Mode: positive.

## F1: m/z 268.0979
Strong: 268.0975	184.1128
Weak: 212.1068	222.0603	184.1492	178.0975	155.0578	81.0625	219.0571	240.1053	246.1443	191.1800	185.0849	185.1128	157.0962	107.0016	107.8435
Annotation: Best ion formula, uncertain: C16H14NO3+. May be an in-source fragment. It comes off at 6.0 min.
Peak assignments: 268.0975 precursor | 212.1068 C14H14NO+ loss of C2O2 | 184.1128 C13H14N+ loss of C3O3

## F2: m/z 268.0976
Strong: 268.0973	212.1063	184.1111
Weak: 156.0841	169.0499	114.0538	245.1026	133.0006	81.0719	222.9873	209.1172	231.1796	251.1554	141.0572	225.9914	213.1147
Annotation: Best ion formula, uncertain: C16H14NO3+. May be an in-source fragment. It comes off at 6.1 min.

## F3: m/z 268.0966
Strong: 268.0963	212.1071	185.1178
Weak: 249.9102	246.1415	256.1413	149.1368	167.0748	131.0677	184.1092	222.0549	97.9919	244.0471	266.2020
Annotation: Best ion formula, uncertain: C16H14NO3+. It comes off at 6.1 min.

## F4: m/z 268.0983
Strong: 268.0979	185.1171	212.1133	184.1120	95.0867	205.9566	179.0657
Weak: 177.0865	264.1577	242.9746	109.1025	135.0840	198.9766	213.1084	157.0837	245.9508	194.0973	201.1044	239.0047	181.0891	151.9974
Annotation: Best ion formula, uncertain: C16H14NO3+. This scan alone may not settle the call. It comes off at 6.1 min.

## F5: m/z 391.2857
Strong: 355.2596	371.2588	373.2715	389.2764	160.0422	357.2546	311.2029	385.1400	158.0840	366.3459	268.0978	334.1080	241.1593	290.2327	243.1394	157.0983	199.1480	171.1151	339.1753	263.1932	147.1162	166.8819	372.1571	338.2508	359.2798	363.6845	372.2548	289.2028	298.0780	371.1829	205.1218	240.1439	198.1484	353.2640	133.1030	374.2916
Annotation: Best ion formula, uncertain: C24H39O4+. Some main peaks are unassigned, so the spectrum may be mixed. It comes off at 6.1 min.

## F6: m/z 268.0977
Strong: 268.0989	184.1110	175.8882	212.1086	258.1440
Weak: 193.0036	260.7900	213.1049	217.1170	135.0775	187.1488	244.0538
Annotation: Best ion formula, uncertain: C16H14NO3+. It comes off at 6.1 min.

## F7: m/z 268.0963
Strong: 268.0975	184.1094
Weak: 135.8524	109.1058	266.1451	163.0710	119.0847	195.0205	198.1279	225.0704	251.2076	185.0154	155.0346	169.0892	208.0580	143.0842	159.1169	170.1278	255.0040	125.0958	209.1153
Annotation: Best ion formula, uncertain: C16H14NO3+. This scan alone may not settle the call. It comes off at 6.2 min.

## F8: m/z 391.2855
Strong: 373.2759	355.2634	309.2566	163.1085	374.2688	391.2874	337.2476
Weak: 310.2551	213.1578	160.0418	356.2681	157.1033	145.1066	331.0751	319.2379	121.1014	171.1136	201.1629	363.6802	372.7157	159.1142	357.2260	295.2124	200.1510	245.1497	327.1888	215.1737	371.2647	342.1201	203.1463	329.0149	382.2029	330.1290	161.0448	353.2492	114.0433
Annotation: C24H39O4+; most likely C24H38O4 as [M+H]+. No structure assigned. Likely class: Steroids and steroid derivatives. It comes off at 6.2 min.
Peak assignments: 391.2874 precursor | 373.2759 C24H37O3+ loss of H2O | 355.2634 C24H35O2+ loss of 2 H2O | 309.2566 C23H33+ loss of CH6O4 | 201.1629 C15H21+ loss of C9H18O4 | 121.1014 C9H13+

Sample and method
Species: Mus musculus
Mass spectrometer: maXis
Study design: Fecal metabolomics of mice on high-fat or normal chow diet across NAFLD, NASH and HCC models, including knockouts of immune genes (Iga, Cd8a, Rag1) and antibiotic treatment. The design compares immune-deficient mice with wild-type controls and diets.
Extract: ethanol-water (9:1)
Method: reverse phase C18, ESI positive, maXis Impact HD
Material: feces
Dataset: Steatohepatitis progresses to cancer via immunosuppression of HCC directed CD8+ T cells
